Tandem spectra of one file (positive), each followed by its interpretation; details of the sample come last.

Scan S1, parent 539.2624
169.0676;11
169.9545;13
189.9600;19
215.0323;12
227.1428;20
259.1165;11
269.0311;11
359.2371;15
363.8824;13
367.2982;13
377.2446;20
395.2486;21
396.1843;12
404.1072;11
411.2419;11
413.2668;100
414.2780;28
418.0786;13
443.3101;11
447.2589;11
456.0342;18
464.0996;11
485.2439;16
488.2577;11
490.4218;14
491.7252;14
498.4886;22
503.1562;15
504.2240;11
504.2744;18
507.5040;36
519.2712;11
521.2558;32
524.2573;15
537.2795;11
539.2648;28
Tentative composition C29H40NaO8+. Observed at 281 s.

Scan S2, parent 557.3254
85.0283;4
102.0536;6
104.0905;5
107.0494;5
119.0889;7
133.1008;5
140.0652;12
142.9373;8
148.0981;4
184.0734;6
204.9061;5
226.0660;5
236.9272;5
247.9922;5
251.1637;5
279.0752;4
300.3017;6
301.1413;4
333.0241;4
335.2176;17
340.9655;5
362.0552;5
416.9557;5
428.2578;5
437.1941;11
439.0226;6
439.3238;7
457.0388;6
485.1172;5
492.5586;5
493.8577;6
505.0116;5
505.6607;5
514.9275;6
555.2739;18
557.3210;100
Small ions: 133.1008 C10H13+, 107.0494 C7H7O+, 85.0283 C4H5O2+. Formula: undetermined. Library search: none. Observed at 346 s.

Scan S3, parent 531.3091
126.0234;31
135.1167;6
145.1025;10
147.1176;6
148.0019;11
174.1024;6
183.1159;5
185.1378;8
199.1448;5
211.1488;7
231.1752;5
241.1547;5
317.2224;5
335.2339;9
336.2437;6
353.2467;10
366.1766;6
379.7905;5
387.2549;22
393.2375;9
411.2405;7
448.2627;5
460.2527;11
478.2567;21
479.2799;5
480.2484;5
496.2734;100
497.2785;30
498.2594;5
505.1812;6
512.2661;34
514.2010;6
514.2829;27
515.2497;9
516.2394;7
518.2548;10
Tentative composition C26H47N2O7S+. The call may need more than this one scan. Observed at 231 s.
Possible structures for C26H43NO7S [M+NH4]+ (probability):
- CC(CCC(=O)NCCS(=O)(=O)O)C1CCC2C3C(=O)C(O)C4CC(O)CCC4(C)C3CCC12C (in silico): 0.08
- 7-oxo-taurodeoxycholate, CC(CCC(=O)NCCS(=O)(=O)O)C1CCC2C3C(=O)CC4CC(O)CCC4(C)C3CC(O)C12C: 0.08
- none of these: 0.84
Annotated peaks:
- 514.2829 = C26H44NO7S+ (NH3 lost)
- 496.2734 = C26H42NO6S+ (H2O + NH3 lost)
- 479.2799 = C22H43N2O7S+ (C4H4 lost)
- 460.2527 = C26H38NO4S+ (H9NO3 lost)
- 387.2549 = C24H35O4+ (C2H12N2O3S lost)
- 353.2467 = C16H37N2O4S+ (C10H10O3 lost)
- 335.2339 = C19H31N2O3+ (C7H16O4S lost)
- 317.2224 = C19H29N2O2+
- 241.1547 = C12H21N2O3+
- 231.1752 = C16H23O+
- 211.1488 = C16H19+
- 199.1448 = C10H19N2O2+
- 147.1176 = C11H15+
- 145.1025 = C11H13+
- 135.1167 = C10H15+

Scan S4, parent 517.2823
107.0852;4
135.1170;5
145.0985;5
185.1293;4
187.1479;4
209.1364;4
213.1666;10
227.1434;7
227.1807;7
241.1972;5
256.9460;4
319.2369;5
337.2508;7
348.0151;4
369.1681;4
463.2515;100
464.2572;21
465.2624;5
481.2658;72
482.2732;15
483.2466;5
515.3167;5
Likely formula C26H44O8S ([M+H]+, ion C26H45O8S+). A better scan would help confirm this. Observed at 281 s.
Possible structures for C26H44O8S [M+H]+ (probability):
- CC(CCC(=O)OCCS(=O)(=O)O)C1CCC2C3C(O)CC4CC(O)CCC4(C)C3CC(O)C12C: 0.10
- none of these: 0.90
Annotated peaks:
- 482.2732 = C26H42O6S+•
- 463.2515 = C26H39O5S+ (3 H2O lost)
- 227.1807 = C17H23+
- 227.1434 = C16H19O+
- 209.1364 = C13H21S+
- 187.1479 = C14H19+
- 135.1170 = C10H15+
- 107.0852 = C8H11+

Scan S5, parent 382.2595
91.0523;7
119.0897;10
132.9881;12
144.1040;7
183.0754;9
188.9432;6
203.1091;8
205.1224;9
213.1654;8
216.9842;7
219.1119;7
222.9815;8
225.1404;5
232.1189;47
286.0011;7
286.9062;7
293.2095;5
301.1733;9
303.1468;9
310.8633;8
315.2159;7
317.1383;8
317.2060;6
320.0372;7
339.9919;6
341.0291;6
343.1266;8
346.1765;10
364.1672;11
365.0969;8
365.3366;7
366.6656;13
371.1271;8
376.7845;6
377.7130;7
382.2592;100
Tentative composition C21H36NO5+. Observed at 292 s.

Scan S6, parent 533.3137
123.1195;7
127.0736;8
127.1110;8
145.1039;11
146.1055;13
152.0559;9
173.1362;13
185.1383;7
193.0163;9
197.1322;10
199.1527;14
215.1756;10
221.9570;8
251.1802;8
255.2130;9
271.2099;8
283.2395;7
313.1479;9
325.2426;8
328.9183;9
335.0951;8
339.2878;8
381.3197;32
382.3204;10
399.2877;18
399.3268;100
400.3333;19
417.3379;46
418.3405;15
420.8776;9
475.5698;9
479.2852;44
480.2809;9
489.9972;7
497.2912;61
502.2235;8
Likely formula C27H48O8S ([M+H]+, ion C27H49O8S+). Observed at 299 s.

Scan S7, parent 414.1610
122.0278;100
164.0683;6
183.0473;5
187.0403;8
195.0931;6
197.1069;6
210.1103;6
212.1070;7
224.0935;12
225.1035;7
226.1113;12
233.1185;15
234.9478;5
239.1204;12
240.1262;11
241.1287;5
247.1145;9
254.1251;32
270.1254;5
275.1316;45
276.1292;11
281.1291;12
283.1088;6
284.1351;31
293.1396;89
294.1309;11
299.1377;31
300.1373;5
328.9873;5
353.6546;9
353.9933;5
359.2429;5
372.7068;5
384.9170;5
Formula: undetermined. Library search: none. Observed at 208 s.

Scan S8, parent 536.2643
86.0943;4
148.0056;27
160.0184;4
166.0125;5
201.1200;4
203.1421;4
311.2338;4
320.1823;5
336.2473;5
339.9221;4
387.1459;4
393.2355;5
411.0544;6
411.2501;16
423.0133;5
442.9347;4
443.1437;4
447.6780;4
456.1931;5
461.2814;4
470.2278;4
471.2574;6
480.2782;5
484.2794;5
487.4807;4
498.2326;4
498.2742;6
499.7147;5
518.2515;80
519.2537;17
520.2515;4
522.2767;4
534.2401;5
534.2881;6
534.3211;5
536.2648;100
The ion is C26H43NNaO7S+. Another ion of the same compound would help confirm this. Observed at 233 s.

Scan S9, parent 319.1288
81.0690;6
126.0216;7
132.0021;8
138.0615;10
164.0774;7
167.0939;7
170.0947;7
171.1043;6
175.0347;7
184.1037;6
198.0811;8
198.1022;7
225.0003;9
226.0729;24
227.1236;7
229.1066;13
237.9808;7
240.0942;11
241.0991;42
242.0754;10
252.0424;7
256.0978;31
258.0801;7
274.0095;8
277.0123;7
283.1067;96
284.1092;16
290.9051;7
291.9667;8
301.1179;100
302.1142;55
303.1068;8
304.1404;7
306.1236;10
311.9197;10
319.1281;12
Tentative composition C16H19N2O5+. A better scan would help confirm this. Observed at 167 s.

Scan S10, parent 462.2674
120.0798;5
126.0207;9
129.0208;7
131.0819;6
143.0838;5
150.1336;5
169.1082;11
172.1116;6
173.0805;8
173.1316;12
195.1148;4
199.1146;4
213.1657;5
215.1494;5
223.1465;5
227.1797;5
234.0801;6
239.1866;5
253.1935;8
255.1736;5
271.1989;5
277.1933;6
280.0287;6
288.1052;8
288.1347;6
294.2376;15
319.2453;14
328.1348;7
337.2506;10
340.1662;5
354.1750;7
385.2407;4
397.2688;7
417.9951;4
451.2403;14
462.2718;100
Small ions: 169.1082 C7H13N4O+, 131.0819 C5H11N2O2+. Formula: undetermined. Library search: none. Observed at 255 s.

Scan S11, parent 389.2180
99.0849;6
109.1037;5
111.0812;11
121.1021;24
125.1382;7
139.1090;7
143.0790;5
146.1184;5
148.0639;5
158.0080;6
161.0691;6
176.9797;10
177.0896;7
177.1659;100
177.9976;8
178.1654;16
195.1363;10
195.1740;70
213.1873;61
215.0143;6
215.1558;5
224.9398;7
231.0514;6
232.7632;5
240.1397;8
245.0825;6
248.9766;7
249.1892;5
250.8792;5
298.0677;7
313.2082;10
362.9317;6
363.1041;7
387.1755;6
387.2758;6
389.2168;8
Likely formula C19H32O8 ([M+H]+, ion C19H33O8+). Much of the strong signal is not assigned to this ion. Observed at 170 s.

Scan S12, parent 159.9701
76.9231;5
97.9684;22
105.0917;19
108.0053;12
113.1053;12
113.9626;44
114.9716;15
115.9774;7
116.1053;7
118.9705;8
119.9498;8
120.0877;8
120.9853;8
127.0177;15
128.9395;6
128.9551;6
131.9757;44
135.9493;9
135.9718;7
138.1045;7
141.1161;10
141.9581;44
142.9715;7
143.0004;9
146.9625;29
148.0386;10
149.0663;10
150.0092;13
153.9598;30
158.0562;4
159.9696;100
Tentative composition C4H2NO4S+. The call may need more than this one scan. Observed at 209 s.

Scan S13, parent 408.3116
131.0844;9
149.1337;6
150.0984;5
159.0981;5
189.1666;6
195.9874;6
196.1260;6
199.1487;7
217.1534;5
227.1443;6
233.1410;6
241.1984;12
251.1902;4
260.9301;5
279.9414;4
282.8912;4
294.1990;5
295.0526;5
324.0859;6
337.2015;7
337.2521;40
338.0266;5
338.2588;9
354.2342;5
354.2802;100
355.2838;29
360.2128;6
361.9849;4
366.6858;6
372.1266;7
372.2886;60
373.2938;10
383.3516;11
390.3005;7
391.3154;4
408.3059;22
Likely formula C24H41NO4 ([M+H]+, ion C24H42NO4+). Likely class: Steroids and steroid derivatives. Observed at 283 s.
Possible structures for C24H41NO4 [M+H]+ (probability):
- CC(CCC(N)=O)C1CCC2C3C(O)CC4CC(O)CCC4(C)C3CC(O)C12C: 0.30
- CC(CCC(N)=O)C1CCC2C3C(O)C(O)C4CC(O)CCC4(C)C3CCC12C (in silico): 0.08
- CC(CCC(=O)O)C1CCC2C3C(O)CC4CC(N)CCC4(C)C3CC(O)C12C: 0.05
- none of these: 0.57
Annotated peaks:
- 390.3005 = C24H40NO3+ (H2O lost)
- 354.2802 = C24H36NO+ (3 H2O lost)
- 337.2521 = C24H33O+ (H9NO3 lost)
- 199.1487 = C15H19+
- 149.1337 = C11H17+

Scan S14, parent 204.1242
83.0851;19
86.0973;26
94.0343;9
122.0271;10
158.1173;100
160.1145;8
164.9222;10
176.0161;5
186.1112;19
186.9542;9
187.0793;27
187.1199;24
Tentative formulas, best first: C9H18NO4+ (score 0.88, explains 38%). If right, neutral C9H17NO4, [M+H]+. Assuming C9H18NO4+: assigned ions: 158.1173 C8H16NO2+, 86.0973 C5H12N+, 83.0851 C6H11+. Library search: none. Observed at 141 s.

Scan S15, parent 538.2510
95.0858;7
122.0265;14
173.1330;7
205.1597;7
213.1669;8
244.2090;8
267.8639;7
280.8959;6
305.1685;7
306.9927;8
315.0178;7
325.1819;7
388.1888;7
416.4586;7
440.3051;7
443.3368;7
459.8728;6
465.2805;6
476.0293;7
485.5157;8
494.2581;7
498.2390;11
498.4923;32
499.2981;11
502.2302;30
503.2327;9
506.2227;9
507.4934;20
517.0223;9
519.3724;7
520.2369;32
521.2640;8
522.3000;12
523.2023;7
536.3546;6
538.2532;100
Neutral losses: 2 H2O to 502.2302. Small ions: 173.1330 C13H17+, 95.0858 C7H11+. Formula: undetermined. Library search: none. Observed at 298 s.

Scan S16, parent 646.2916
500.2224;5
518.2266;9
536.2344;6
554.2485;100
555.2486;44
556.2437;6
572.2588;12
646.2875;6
Tentative formulas, best first: C34H43F3N3O4S+ (score 0.20, explains 84%). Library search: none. Observed at 256 s.

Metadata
Organism or sample type: Mus musculus
Instrument: maXis
Sample: treatment: control with PIC; material: fetal intestine
Project: CalTech murine model autism study
MassIVE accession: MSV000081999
